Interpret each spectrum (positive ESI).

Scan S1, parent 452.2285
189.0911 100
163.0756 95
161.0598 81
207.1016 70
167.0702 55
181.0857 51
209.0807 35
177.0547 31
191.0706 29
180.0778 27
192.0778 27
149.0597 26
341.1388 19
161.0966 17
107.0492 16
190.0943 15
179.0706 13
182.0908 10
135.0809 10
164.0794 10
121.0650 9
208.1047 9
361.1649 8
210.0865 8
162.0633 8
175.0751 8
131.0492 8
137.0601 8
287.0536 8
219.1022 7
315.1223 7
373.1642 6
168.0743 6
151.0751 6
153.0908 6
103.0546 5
Likely formula C23H30O8 ([M+NH4]+, ion C23H34NO8+). Retention 218 s.
Peak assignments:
373.1642 C21H25O6+ (C2H9NO2 lost)
361.1649 C20H25O6+ (C3H9NO2 lost)
341.1388 C20H21O5+
219.1022 C13H15O3+
209.0807 C11H13O4+
207.1016 C12H15O3+
192.0778 C11H12O3+•
191.0706 C11H11O3+
189.0911 C12H13O2+
181.0857 C10H13O3+
180.0778 C10H12O3+•
179.0706 C10H11O3+
177.0547 C10H9O3+
175.0751 C11H11O2+
167.0702 C9H11O3+
163.0756 C10H11O2+
161.0966 C11H13O+
161.0598 C10H9O2+
153.0908 C9H13O2+
151.0751 C9H11O2+
149.0597 C9H9O2+
137.0601 C8H9O2+
135.0809 C9H11O+
131.0492 C9H7O+
121.0650 C8H9O+
107.0492 C7H7O+
103.0546 C8H7+

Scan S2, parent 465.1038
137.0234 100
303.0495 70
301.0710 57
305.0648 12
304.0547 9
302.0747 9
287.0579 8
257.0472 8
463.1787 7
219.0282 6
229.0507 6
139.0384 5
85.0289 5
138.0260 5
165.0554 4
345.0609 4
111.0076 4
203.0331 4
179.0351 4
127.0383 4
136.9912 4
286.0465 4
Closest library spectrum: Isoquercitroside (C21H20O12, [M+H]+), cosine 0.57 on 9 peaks; too weak to name it. Formula: undetermined. By mass alone: 85.0289 C4H5O2+. Retention 193 s.

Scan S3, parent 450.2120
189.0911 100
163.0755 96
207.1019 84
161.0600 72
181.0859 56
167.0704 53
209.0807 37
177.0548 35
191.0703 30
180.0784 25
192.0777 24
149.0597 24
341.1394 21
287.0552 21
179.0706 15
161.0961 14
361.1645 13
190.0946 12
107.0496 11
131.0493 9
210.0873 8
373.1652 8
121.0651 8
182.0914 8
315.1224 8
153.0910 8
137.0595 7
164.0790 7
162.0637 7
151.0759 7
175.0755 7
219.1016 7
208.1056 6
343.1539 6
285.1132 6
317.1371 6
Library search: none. Ranked ion formulas (unconfirmed): C23H32NO8+ (score 0.41, explains 89%). By mass alone: 167.0704 C9H11O3+, 151.0759 C9H11O2+, 121.0651 C8H9O+, 107.0496 C7H7O+. Retention 218 s.

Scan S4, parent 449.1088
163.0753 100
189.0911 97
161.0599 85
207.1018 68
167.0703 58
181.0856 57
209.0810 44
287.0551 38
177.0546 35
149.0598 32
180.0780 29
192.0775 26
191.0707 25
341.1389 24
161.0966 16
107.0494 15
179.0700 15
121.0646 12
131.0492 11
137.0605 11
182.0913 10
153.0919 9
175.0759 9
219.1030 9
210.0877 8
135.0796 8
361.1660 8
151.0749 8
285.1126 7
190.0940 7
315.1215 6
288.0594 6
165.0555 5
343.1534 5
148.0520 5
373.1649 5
Best ion formula, uncertain: C21H21O11+. This scan alone may not settle the call. Retention 219 s.
Peak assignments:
287.0551 C15H11O6+
285.1126 C17H17O4+
209.0810 C11H13O4+
207.1018 C12H15O3+
192.0775 C11H12O3+•
191.0707 C11H11O3+
189.0911 C12H13O2+
181.0856 C10H13O3+
180.0780 C10H12O3+•
179.0700 C10H11O3+
177.0546 C10H9O3+
175.0759 C11H11O2+
167.0703 C9H11O3+
165.0555 C9H9O3+
163.0753 C10H11O2+
161.0966 C11H13O+
161.0599 C10H9O2+
153.0919 C9H13O2+
151.0749 C9H11O2+
149.0598 C9H9O2+
137.0605 C8H9O2+
135.0796 C9H11O+
131.0492 C9H7O+
121.0646 C8H9O+
107.0494 C7H7O+

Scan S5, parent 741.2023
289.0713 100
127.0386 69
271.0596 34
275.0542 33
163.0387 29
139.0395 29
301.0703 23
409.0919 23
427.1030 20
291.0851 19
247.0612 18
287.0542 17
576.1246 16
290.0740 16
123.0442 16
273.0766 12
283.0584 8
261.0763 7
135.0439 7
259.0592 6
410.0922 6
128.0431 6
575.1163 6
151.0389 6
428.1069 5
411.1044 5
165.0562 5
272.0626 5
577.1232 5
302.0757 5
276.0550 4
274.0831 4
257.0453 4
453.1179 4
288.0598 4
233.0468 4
Likely formula C36H36O17 ([M+H]+, ion C36H37O17+). Likely class: Flavonoids. Retention 175 s.
Peak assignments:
427.1030 C22H19O9+
409.0919 C22H17O8+
301.0703 C16H13O6+
289.0713 C15H13O6+
273.0766 C15H13O5+
271.0596 C15H11O5+
261.0763 C14H13O5+
257.0453 C14H9O5+
247.0612 C13H11O5+
163.0387 C9H7O3+
151.0389 C8H7O3+
139.0395 C7H7O3+
135.0439 C8H7O2+
127.0386 C6H7O3+
123.0442 C7H7O2+
Possible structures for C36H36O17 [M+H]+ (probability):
7-O-Glucopyranosylcatechin-(4alpha->8)-catechin, OCC1OC(Oc2cc(O)c3c(c2)OC(c2ccc(O)c(O)c2)C(O)C3c2c(O)cc(O)c3c2OC(c2ccc(O)c(O)c2)C(O)C3)C(O)C(O)C1O: 6%
OCC1OC(OC2C(c3ccc(O)c(O)c3)Oc3cc(O)cc(O)c3C2c2c(O)cc(O)c3c2OC(c2ccc(O)c(O)c2)C(O)C3)C(O)C(O)C1O: 5%
none of these: 89%

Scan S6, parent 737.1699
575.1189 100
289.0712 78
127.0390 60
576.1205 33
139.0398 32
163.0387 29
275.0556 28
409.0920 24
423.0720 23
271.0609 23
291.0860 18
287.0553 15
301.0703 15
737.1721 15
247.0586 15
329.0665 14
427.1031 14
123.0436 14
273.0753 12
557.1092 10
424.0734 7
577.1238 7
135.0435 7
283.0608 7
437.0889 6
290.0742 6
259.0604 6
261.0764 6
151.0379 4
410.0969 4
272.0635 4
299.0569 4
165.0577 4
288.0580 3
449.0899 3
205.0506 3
Best ion formula, uncertain: C36H33O17+. Retention 177 s.
Peak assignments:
737.1721 C36H33O17+ (precursor)
575.1189 C30H23O12+
557.1092 C30H21O11+
427.1031 C22H19O9+
423.0720 C22H15O9+
409.0920 C22H17O8+
329.0665 C17H13O7+
301.0703 C16H13O6+
291.0860 C15H15O6+
289.0712 C15H13O6+
287.0553 C15H11O6+
283.0608 C16H11O5+
275.0556 C14H11O6+
273.0753 C15H13O5+
271.0609 C15H11O5+
261.0764 C14H13O5+
259.0604 C14H11O5+
163.0387 C9H7O3+
139.0398 C7H7O3+
135.0435 C8H7O2+
127.0390 C6H7O3+
123.0436 C7H7O2+
Possible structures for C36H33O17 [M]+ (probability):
OCC1OC(Oc2cc3c(O)cc(O)c(C4c5c(O)cc(O)cc5OC(c5ccc(O)c(O)c5)C4O)c3[o+]c2-c2ccc(O)c(O)c2)C(O)C(O)C1O: 30%
none of these: 70%

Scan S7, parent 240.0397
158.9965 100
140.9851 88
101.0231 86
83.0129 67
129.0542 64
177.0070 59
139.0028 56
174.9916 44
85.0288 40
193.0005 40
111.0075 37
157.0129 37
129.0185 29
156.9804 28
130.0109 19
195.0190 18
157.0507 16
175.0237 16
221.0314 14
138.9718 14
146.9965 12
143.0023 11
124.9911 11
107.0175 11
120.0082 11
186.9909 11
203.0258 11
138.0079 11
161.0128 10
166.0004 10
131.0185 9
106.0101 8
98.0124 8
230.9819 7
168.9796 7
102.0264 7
Reads as calcium adduct ion (CaC5H14NO7+). Retention 85 s.

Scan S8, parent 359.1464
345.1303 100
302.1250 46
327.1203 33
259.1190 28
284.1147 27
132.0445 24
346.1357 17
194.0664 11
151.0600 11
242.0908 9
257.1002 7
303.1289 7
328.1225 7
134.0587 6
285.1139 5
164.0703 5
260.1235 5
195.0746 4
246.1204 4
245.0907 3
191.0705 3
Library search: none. Ranked ion formulas (unconfirmed): C16H27N2O3S2+ (score 0.08, explains 67%). Precursor loses CH4O to 327.1203, C2H5NO2 to 284.1147. By mass alone: 151.0600 C5H11O5+. Retention 198 s.

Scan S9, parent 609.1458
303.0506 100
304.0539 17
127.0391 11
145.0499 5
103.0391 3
Tentatively CC(O)(CC(=O)O)CC(=O)OCC1OC(Oc2c(-c3ccc(O)c(O)c3)oc3cc(O)cc(O)c3c2=O)C(O)C(O)C1O or a related isomer (C27H28O16, [M+H]+). Retention 233 s.
Peak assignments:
303.0506 C15H11O7+
145.0499 C6H9O4+
127.0391 C6H7O3+
Possible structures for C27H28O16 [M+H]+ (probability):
CC(O)(CC(=O)O)CC(=O)OCC1OC(Oc2c(-c3ccc(O)c(O)c3)oc3cc(O)cc(O)c3c2=O)C(O)C(O)C1O: 34%
none of these: 66%

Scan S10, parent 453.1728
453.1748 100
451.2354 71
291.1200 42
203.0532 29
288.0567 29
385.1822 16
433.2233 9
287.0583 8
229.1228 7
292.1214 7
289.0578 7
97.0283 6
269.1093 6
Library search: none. Formula: undetermined. Precursor loses C6H10O5 to 291.1200. By mass alone: 97.0283 C5H5O2+. Retention 241 s.

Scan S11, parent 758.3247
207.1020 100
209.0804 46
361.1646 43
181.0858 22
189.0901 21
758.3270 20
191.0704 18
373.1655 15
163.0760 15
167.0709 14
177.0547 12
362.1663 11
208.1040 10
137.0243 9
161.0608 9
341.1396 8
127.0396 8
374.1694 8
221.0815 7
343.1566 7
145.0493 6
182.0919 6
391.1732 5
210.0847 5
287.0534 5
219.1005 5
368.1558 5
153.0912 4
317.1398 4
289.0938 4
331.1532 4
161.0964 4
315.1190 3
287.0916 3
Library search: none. Formula: undetermined. By mass alone: 167.0709 C9H11O3+, 127.0396 C6H7O3+. Retention 201 s.

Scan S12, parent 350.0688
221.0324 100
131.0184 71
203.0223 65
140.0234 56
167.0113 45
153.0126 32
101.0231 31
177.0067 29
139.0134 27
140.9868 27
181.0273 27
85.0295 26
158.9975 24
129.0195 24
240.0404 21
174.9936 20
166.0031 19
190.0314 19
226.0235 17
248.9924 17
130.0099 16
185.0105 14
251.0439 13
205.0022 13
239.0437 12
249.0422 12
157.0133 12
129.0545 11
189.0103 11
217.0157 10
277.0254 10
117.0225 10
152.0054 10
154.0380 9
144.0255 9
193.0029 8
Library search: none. Formula: undetermined. By mass alone: 157.0133 C6H5O5+, 129.0545 C6H9O3+, 101.0231 C4H5O3+. Retention 84 s.

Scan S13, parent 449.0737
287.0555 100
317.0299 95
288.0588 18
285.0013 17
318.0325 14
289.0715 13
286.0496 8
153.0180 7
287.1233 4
Tentatively COc1c(O)cc2c(=O)oc3c(O)c(OC4OCC(O)C(O)C4O)cc4c(=O)oc1c2c34 or a related isomer (C20H16O12, [M+H]+). Retention 237 s.
Peak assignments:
317.0299 C15H9O8+
289.0715 C15H13O6+
287.0555 C15H11O6+
153.0180 C7H5O4+
Possible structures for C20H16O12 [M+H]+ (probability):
COc1c(O)cc2c(=O)oc3c(O)c(OC4OCC(O)C(O)C4O)cc4c(=O)oc1c2c34: 25%
none of these: 75%

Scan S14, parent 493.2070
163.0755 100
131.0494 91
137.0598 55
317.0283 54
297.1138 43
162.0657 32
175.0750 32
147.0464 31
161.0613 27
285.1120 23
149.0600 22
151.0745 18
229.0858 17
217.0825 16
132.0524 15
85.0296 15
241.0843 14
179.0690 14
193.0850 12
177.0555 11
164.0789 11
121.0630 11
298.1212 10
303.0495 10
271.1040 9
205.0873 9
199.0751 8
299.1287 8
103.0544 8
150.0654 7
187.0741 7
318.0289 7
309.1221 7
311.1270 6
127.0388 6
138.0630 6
Likely formula C25H32O10 ([M+H]+, ion C25H33O10+). Retention 232 s.
Peak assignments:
303.0495 C15H11O7+
299.1287 C18H19O4+
285.1120 C17H17O4+
229.0858 C14H13O3+
199.0751 C13H11O2+
177.0555 C10H9O3+
175.0750 C11H11O2+
163.0755 C10H11O2+
149.0600 C9H9O2+
137.0598 C8H9O2+
131.0494 C9H7O+
127.0388 C6H7O3+
103.0544 C8H7+

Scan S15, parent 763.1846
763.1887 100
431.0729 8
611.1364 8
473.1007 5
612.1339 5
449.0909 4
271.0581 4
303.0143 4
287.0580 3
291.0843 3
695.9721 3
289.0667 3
Best ion formula, uncertain: C36H36NaO17+. Likely class: Flavonoids. Retention 177 s.
Peak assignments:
763.1887 C36H36NaO17+ (precursor)
612.1339 C26H28O17+•
611.1364 C28H28NaO14+
473.1007 C28H18NaO6+
449.0909 C15H22NaO14+
291.0843 C13H16NaO6+
271.0581 C13H12NaO5+
Possible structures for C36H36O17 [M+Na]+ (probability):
8-Glucopyranosylprocyanidin B2, OCC1OC(c2c(O)cc(O)c3c2OC(c2ccc(O)c(O)c2)C(O)C3c2c(O)cc(O)c3c2OC(c2ccc(O)c(O)c2)C(O)C3)C(O)C(O)C1O: 8%
6-Glucopyranosylprocyanidin B1, OCC1OC(c2c(O)cc3c(c2O)C(c2c(O)cc(O)c4c2OC(c2ccc(O)c(O)c2)C(O)C4)C(O)C(c2ccc(O)c(O)c2)O3)C(O)C(O)C1O: 3%
none of these: 89%

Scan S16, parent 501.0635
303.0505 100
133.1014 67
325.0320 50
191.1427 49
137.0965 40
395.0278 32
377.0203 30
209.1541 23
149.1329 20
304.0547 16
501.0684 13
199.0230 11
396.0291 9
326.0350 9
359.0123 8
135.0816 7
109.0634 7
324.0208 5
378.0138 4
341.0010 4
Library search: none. Formula: undetermined. Precursor loses C6H8O6 to 325.0320. By mass alone: 149.1329 C11H17+, 137.0965 C9H13O+, 133.1014 C10H13+. Retention 229 s.

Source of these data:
Source given for the study: food metagenome
MS platform: maXis
Preparation in this study: Foods extracted in ethanol; C18 reversed-phase UHPLC on a Bruker maXis Impact, positive polarity LC-MS/MS.
Method: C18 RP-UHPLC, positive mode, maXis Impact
Dose: 25x dilution
Extract: ethanol
Material: food
Study: FOOD Project - Plate 1
Repository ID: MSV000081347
